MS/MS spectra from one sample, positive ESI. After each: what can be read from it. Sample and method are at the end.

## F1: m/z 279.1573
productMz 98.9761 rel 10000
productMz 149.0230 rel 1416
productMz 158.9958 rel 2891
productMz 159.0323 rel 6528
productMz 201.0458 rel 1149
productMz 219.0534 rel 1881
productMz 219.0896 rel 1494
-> Likely calcium adduct ion: CaC10H27N2O4+. Estimated probability 0.73. RT 18.7 min.

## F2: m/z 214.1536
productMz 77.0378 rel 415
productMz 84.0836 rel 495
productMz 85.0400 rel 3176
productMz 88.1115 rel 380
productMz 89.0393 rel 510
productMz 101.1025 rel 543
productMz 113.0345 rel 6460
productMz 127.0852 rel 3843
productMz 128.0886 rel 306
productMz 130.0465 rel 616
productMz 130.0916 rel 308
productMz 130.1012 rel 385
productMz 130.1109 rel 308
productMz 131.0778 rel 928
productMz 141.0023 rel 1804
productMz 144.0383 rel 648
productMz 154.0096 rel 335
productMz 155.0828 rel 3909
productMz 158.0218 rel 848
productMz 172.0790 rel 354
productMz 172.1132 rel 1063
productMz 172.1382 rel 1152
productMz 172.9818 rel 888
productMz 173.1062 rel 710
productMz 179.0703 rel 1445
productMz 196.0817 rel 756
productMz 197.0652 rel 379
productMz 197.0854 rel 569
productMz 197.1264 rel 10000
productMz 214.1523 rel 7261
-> Precursor loses NH3 to 197.1264. Fragments with one fitting formula: 113.0345 C4H5N2O2+, 85.0400 C3H5N2O+. RT 18.4 min.

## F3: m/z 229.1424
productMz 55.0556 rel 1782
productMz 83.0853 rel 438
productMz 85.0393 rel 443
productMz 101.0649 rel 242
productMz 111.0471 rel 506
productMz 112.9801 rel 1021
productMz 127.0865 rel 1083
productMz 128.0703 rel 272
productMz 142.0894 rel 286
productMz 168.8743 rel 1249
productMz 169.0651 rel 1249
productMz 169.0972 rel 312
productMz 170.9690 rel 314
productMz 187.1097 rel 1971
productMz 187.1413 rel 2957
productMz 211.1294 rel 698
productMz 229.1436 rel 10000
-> Tentative composition C12H21O4+. The call may need more than this one scan. RT 18.8 min.

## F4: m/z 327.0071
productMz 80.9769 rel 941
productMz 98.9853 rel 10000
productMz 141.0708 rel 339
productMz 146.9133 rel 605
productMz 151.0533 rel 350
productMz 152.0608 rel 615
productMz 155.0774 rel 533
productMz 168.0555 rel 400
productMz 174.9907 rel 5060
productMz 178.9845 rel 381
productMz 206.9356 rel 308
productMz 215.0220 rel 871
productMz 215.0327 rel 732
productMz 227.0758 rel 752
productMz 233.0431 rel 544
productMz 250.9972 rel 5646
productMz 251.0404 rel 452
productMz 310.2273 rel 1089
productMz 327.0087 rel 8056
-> Ion formula C9H19Cl3O4P+; adduct and structure open. A better scan would help confirm this. RT 18.3 min.

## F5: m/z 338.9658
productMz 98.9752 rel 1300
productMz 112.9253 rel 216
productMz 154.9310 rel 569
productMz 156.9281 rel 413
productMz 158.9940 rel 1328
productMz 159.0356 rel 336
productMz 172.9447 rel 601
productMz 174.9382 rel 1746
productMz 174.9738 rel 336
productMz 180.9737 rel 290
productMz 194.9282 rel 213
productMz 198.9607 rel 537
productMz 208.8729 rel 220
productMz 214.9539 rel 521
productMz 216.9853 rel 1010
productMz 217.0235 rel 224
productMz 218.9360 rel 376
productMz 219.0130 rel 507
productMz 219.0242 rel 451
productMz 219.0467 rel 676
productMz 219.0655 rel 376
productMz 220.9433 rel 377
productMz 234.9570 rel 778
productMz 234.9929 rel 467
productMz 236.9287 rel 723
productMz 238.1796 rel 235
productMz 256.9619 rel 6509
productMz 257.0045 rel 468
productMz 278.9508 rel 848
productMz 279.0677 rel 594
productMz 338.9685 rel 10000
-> Reads as inorganic or metal-containing ion. Estimated probability 0.80. RT 18.4 min.

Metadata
Source given for the study: Homo sapiens
Study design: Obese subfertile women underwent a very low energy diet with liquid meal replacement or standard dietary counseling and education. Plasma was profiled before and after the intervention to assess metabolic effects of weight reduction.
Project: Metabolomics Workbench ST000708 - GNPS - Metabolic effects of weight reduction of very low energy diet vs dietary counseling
